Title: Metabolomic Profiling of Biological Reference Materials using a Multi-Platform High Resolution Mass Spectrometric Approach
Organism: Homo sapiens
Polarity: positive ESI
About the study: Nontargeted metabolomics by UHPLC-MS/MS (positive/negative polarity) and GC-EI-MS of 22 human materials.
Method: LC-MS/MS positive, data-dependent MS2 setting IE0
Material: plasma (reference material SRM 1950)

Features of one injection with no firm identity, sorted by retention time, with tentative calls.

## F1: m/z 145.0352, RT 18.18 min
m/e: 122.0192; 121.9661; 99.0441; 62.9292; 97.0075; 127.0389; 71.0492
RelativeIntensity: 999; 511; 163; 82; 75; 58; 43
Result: By mass alone: 99.0441 C5H7O2+.

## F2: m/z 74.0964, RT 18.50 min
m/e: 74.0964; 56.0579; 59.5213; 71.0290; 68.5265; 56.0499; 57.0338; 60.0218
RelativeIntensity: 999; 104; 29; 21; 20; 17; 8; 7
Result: Best ion formula, uncertain: C4H12N+.

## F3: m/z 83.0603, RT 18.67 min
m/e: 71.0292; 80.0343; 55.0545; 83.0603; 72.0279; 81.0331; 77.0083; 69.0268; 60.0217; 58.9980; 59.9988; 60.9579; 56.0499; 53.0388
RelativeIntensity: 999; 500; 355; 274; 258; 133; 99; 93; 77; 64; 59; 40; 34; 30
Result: Likely formula C4H6N2 ([M+H]+, ion C4H7N2+). Some main peaks are unassigned, so the spectrum may be mixed.

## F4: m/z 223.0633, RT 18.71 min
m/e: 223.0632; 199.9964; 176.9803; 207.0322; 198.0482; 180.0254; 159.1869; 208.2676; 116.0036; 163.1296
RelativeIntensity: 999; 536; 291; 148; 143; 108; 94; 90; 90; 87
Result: Likely siloxane background ion. A better scan would help confirm this.

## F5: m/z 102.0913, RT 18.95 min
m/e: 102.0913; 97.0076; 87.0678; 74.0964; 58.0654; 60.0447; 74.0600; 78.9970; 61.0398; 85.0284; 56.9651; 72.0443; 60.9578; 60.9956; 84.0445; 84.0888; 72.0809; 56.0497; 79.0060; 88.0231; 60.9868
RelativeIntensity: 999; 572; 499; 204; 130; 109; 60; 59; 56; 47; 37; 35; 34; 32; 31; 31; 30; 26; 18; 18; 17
annotation: precursor; -; -; C4H12N+ loss of CO; C3H8N+ loss of C2H4O; C2H6NO+ loss of C3H6; C3H8NO+ loss of C2H4; -; -; -; -; C3H6NO+ loss of C2H6; -; -; -; -; C4H10N+ loss of CH2O; C3H6N+ loss of C2H6O; -; -; -
Result: Ion formula C5H12NO+; adduct and structure open.
